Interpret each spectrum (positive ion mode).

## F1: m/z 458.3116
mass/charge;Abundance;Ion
87.044;670;C4H7O2+
89.060;244;
95.086;116;C7H11+
103.039;1000;C4H7O3+
107.086;111;C8H11+
109.065;188;C7H9O+
109.101;116;C8H13+
121.065;506;C8H9O+
123.081;92;C8H11O+
131.070;205;C6H11O3+
133.065;102;C9H9O+
135.081;420;C9H11O+
147.065;101;C6H11O4+
147.080;91;C10H11O+
149.096;235;C10H13O+
159.081;119;C11H11O+
165.091;318;C10H13O2+
177.091;288;C11H13O2+
179.107;232;C11H15O2+
197.117;738;C11H17O3+
209.117;169;C12H17O3+
233.190;128;C16H25O+
265.143;290;
277.217;93;C18H29O2+ (loss of C6H15NO5)
283.153;176;C15H23O5+ (loss of C9H21NO2)
311.294;127;C20H39O2+ (loss of C4H5NO5)
329.160;728;C16H25O7+ (loss of C8H19N)
440.428;120;
Annotation?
Likely formula C24H40O7 ([M+NH4]+, ion C24H44NO7+). Elutes at 629 s.
Possible structures for C24H40O7 [M+NH4]+ (probability): 0.12 CC(C)(C)CC(C)(C)c1ccc(OCCOCCOCCOCCOCC(=O)O)cc1 (in silico); 0.10 CCCCCC(C)(C)c1ccc(OCCOCCOCCOCCOCC(=O)O)cc1; 0.78 not listed

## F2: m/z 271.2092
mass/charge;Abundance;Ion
77.006;57;C2H5OS+ (loss of C14H26)
81.070;76;C6H9+ (loss of C10H22OS)
83.086;73;C6H11+ (loss of C10H20OS)
85.101;13;C6H13+ (loss of C10H18OS)
87.026;9;C4H7S+ (loss of C12H24O)
91.021;26;C3H7OS+ (loss of C13H24)
93.070;7;C7H9+ (loss of C9H22OS)
95.086;117;C7H11+ (loss of C9H20OS)
97.101;65;C7H13+ (loss of C9H18OS)
105.037;22;C4H9OS+ (loss of C12H22)
107.086;7;C8H11+ (loss of C8H20OS)
109.101;102;C8H13+ (loss of C8H18OS)
111.117;50;C8H15+ (loss of C8H16OS)
115.058;7;C6H11S+ (loss of C10H20O)
119.053;20;C5H11OS+ (loss of C11H20)
121.101;7;C9H13+ (loss of C7H18OS)
123.117;69;C9H15+ (loss of C7H16OS)
125.133;23;C9H17+ (loss of C7H14OS)
133.068;31;C6H13OS+ (loss of C10H18)
135.117;6;C10H15+ (loss of C6H16OS)
137.133;43;C10H17+ (loss of C6H14OS)
145.068;7;C7H13OS+ (loss of C9H18)
147.084;20;C7H15OS+ (loss of C9H16)
151.148;27;C11H19+ (loss of C5H12OS)
161.099;8;C8H17OS+ (loss of C8H14)
165.164;18;C12H21+ (loss of C4H10OS)
221.227;28;C16H29+ (loss of H2OS)
271.209;1000;precursor
What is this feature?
Likely formula C16H30OS ([M+H]+, ion C16H31OS+). Elutes at 630 s.

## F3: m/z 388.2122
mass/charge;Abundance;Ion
81.070;321;C6H9+
83.086;134;C6H11+
93.070;150;C7H9+
95.086;364;C7H11+
101.060;116;C5H9O2+
105.034;228;C7H5O+
107.086;214;C8H11+
109.065;104;C7H9O+
109.101;330;C8H13+
119.086;173;C9H11+
121.101;218;C9H13+
123.080;130;C8H11O+
123.117;190;C9H15+
129.055;520;C6H9O3+
133.102;129;C10H13+
135.117;152;C10H15+
145.101;105;C11H13+
147.117;118;C11H15+
149.133;135;C11H17+
163.075;1000;C10H11O2+
241.124;190;C16H17O2+ (loss of C6H13NO3)
293.247;114;
307.263;385;
311.165;442;C20H23O3+ (loss of C2H7NO2)
343.211;478;
370.250;140;
370.349;133;
371.222;126;
Best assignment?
Likely formula C22H26O5 ([M+NH4]+, ion C22H30NO5+). Elutes at 633 s.

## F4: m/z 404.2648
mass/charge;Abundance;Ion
113.060;1000;C6H9O2+
What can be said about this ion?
Tentative composition C20H38NO7+. This scan alone may not settle the call. Elutes at 640 s.

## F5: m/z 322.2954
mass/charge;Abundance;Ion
85.101;207;C6H13+
89.060;1000;
97.101;24;
107.070;67;C4H11O3+
133.086;278;
151.097;731;C6H15O4+ (loss of C11H25N)
305.269;192;C17H37O4+ (loss of NH3)
Best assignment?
[M+NH4]+ of C17H36O4; a weak lead is 2-[2-(2-undecoxyethoxy)ethoxy]ethanol, CCCCCCCCCCCOCCOCCOCCO or something close to it. Elutes at 644 s.
Possible structures for C17H36O4 [M+NH4]+ (probability): 0.69 2-[2-(2-undecoxyethoxy)ethoxy]ethanol, CCCCCCCCCCCOCCOCCOCCO; 0.07 2-[2-[2-(9-methyldecoxy)ethoxy]ethoxy]ethanol, CC(C)CCCCCCCCOCCOCCOCCO; 0.24 not listed

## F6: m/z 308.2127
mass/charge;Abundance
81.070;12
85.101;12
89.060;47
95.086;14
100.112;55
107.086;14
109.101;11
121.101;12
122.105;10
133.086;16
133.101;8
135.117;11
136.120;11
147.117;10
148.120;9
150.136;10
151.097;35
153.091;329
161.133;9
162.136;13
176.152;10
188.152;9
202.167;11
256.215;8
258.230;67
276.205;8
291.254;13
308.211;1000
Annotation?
Low-mass fragments fit 100.112 C6H14N+, 89.060 C4H9O2+. Elutes at 644 s.

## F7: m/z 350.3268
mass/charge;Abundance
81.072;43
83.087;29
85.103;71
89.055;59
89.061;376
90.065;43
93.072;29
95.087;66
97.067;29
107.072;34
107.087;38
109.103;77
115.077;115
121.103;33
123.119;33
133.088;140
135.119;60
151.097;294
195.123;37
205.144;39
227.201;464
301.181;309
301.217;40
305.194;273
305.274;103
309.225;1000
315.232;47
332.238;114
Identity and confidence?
Composition C19H44NO4+; not identified further. This scan alone may not settle the call. Elutes at 644 s.

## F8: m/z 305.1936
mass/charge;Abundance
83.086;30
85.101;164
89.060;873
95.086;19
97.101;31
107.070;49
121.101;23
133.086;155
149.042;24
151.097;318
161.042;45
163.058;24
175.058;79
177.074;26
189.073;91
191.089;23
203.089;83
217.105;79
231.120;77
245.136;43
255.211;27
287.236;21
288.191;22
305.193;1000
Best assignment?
Tentative composition C19H29OS+. This scan alone may not settle the call. Some main peaks are unassigned, so the spectrum may be mixed. Elutes at 645 s.

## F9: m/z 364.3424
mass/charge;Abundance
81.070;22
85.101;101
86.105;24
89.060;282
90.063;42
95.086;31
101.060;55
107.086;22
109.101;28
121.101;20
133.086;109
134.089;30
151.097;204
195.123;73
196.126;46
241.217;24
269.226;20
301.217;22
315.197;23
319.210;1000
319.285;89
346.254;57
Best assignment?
Tentative composition C20H46NO4+. Elutes at 645 s.

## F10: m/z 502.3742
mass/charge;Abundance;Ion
85.101;228;C6H13+
87.044;76;C4H7O2+
89.060;1000;
91.054;30;
93.070;73;C7H9+
95.049;23;
107.086;20;
119.049;22;
119.086;21;
121.065;550;C8H9O+
133.086;715;
135.081;39;
147.081;118;C10H11O+
149.096;45;C10H13O+
163.112;45;C11H15O+
165.091;442;C10H13O2+
167.107;25;
177.112;182;
191.107;32;
209.117;164;C12H17O3+
247.206;270;C17H27O+
271.154;53;C14H23O5+
291.232;364;
315.181;42;C16H27O6+ (loss of C11H25NO)
335.259;58;
359.207;534;C18H31O7+ (loss of C9H21N)
485.348;285;C27H49O7+ (loss of NH3)
Identity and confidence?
[M+NH4]+ of C27H48O7; a weak lead is CCCCCCCCCc1ccc(OCCOCCOCCOCCOCCOCCO)cc1 or something close to it. Elutes at 646 s.
Possible structures for C27H48O7 [M+NH4]+ (probability): 0.21 CCCCCCC(C)(C)c1ccc(OCCOCCOCCOCCOCCOCCO)cc1; 0.14 CCCCCCCCCc1ccc(OCCOCCOCCOCCOCCOCCO)cc1; 0.65 not listed

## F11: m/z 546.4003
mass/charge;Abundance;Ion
85.101;214;C6H13+
87.044;112;C4H7O2+
89.060;1000;
91.054;32;
93.070;50;C7H9+
107.086;27;
119.086;31;
121.065;338;C8H9O+
123.081;24;
131.070;34;
133.086;722;
135.081;52;C9H11O+
147.081;113;C10H11O+
149.096;77;C10H13O+
163.112;46;C11H15O+
165.091;254;C10H13O2+
177.112;194;
191.107;33;
209.117;108;C12H17O3+
211.132;25;
221.137;24;
247.206;256;C17H27O+
273.222;44;C19H29O+
291.232;332;C19H31O2+
315.181;30;
335.258;67;
403.233;187;C20H35O8+ (loss of C9H21N)
529.374;195;C29H53O8+ (loss of NH3)
What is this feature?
[M+NH4]+ of C29H52O8; a weak lead is CCCCCCCCCc1ccc(OCCOCCOCCOCCOCCOCCOCCO)cc1 or something close to it. Elutes at 646 s.
Possible structures for C29H52O8 [M+NH4]+ (probability): 0.22 CCCCCCCCCc1ccc(OCCOCCOCCOCCOCCOCCOCCO)cc1; 0.18 CCCCCCC(C)(C)c1ccc(OCCOCCOCCOCCOCCOCCOCCO)cc1; 0.60 not listed

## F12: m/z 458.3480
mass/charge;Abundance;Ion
85.101;212;C6H13+
87.044;42;C4H7O2+
89.060;765;
91.054;27;
93.070;86;C7H9+
95.049;20;
121.065;736;C8H9O+
133.086;589;
135.081;25;
139.075;22;
147.081;106;C10H11O+
149.096;26;
163.112;25;
165.091;506;C10H13O2+
177.112;90;
209.117;205;C12H17O3+
227.128;58;C12H19O4+
247.206;193;C17H27O+
271.154;45;C14H23O5+ (loss of C11H25NO)
291.232;201;
315.181;1000;C16H27O6+ (loss of C9H21N)
335.258;27;
441.321;234;C25H45O6+ (loss of NH3)
Annotation?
[M+NH4]+ of C25H44O6; a weak lead is CCCCCCCCCc1ccc(OCCOCCOCCOCCOCCO)cc1 or something close to it. Elutes at 647 s.
Possible structures for C25H44O6 [M+NH4]+ (probability): 0.28 CCCCCCC(C)(C)c1ccc(OCCOCCOCCOCCOCCO)cc1; 0.14 CCCCCCCCCc1ccc(OCCOCCOCCOCCOCCO)cc1; 0.58 not listed

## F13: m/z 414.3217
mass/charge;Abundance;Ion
85.101;199;C6H13+
89.060;450;
93.070;74;C7H9+
95.049;24;
121.065;669;C8H9O+
133.086;245;
147.081;61;C10H11O+
165.091;415;C10H13O2+
177.113;60;
183.102;46;C10H15O3+
209.117;116;C12H17O3+
227.128;29;
247.206;70;
271.154;1000;C14H23O5+ (loss of C9H21N)
291.232;59;
397.295;82;C23H41O5+ (loss of NH3)
Annotation?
Likely formula C23H40O5 ([M+NH4]+, ion C23H44NO5+). Elutes at 647 s.
Possible structures for C23H40O5 [M+NH4]+ (probability): 0.30 CCCCCCC(C)(C)c1ccc(OCCOCCOCCOCCO)cc1; 0.70 not listed

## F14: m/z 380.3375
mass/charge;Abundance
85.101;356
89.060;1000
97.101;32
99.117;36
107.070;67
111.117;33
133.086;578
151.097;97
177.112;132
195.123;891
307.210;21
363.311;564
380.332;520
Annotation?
Mass differences fit NH3 to 363.311. Low-mass fragments fit 151.097 C6H15O4+, 133.086 C6H13O3+, 107.070 C4H11O3+, 89.060 C4H9O2+, 85.101 C6H13+. Elutes at 648 s.

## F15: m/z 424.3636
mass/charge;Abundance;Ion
83.086;22;
85.101;277;C6H13+
89.060;1000;
97.101;35;
99.117;33;
107.070;26;
109.101;53;C8H13+
111.117;35;
113.132;26;
117.091;20;
133.086;718;
151.097;62;C6H15O4+
169.195;21;
177.112;139;
195.123;52;C8H19O5+
212.237;39;
239.149;479;C10H23O6+ (loss of C12H27N)
257.247;29;
366.410;61;
407.337;333;C22H47O6+ (loss of NH3)
What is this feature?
Likely Laureth-5, CCCCCCCCCCCCOCCOCCOCCOCCOCCO or a close isomer (C22H46O6, [M+NH4]+). Elutes at 648 s.
Possible structures for C22H46O6 [M+NH4]+ (probability): 0.81 Laureth-5, CCCCCCCCCCCCOCCOCCOCCOCCOCCO; 0.19 not listed

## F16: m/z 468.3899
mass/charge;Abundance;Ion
87.044;20;
89.060;1000;
107.070;23;
133.086;694;
177.112;211;
195.123;48;C8H19O5+
239.149;42;C10H23O6+
283.175;727;C12H27O7+ (loss of C12H27N)
Annotation?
Likely formula C24H50O7 ([M+NH4]+, ion C24H54NO7+). Elutes at 654 s.
Possible structures for C24H50O7 [M+NH4]+ (probability): 0.38 Hexaethylene glycol monododecyl ether, CCCCCCCCCCCCOCCOCCOCCOCCOCCOCCO; 0.05 CCCCCCCCCCC(C)OCCOCCOCCOCCOCCOCCO (in silico); 0.57 not listed

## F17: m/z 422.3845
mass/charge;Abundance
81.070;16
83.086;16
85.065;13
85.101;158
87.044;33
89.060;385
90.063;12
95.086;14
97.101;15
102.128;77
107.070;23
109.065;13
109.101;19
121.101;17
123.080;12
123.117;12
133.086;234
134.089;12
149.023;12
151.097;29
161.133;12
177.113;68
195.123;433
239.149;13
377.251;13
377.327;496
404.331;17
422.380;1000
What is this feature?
Mass differences fit C2H7N to 377.327. Low-mass fragments fit 151.097 C6H15O4+, 133.086 C6H13O3+, 102.128 C6H16N+, 89.060 C4H9O2+, 87.044 C4H7O2+, 85.101 C6H13+. Elutes at 656 s.

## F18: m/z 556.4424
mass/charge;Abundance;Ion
83.086;23;
85.101;148;C6H13+
87.044;50;C4H7O2+
89.060;1000;C4H9O2+
97.101;40;
99.117;21;
107.070;25;
111.117;25;
117.091;76;C6H13O2+
131.070;42;C6H11O3+
133.086;606;C6H13O3+
177.112;205;C8H17O4+
213.221;29;
221.138;31;
257.248;83;C16H33O2+
283.173;21;
301.274;43;C18H37O3+
371.228;85;C16H35O9+ (loss of C12H27N)
539.416;94;C28H59O9+ (loss of NH3)
Annotation?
[M+NH4]+ of C28H58O9; a weak lead is Octaethylene glycol monododecyl ether, CCCCCCCCCCCCOCCOCCOCCOCCOCCOCCOCCOCCO or something close to it. Elutes at 657 s.
Possible structures for C28H58O9 [M+NH4]+ (probability): 0.58 Octaethylene glycol monododecyl ether, CCCCCCCCCCCCOCCOCCOCCOCCOCCOCCOCCOCCO; 0.42 not listed

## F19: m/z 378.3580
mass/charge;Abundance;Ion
83.086;30;
85.101;439;C6H13+
86.105;81;
87.044;55;C4H7O2+
89.060;1000;
90.063;140;
95.086;26;
97.065;41;C6H9O+
97.101;25;
107.071;67;C4H11O3+
109.101;25;
111.117;30;
123.081;46;C8H11O+
129.018;29;
133.086;415;
134.089;103;
151.097;950;C6H15O4+
161.133;23;
177.113;62;
178.116;28;
195.123;272;
196.126;172;
283.243;25;
315.197;48;
333.225;905;
333.300;337;C19H41O4+ (loss of C2H7N)
360.271;76;
378.359;157;precursor
Annotation?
[M+NH4]+ of C21H44O4; a weak lead is 2-[2-(2-pentadecoxyethoxy)ethoxy]ethanol, CCCCCCCCCCCCCCCOCCOCCOCCO or something close to it. Elutes at 658 s.
Possible structures for C21H44O4 [M+NH4]+ (probability): 0.23 2-[2-(2-pentadecoxyethoxy)ethoxy]ethanol, CCCCCCCCCCCCCCCOCCOCCOCCO; 0.77 not listed

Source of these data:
Source given for the study: environmental samples
Mass spectrometer: Q Exactive
Study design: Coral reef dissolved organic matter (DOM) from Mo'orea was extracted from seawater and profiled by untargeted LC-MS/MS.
Method: Q Exactive LC-MS/MS, PPL extract
Material: seawater DOM (PPL extract)
Setting: coral reef, Mo'orea
Dataset: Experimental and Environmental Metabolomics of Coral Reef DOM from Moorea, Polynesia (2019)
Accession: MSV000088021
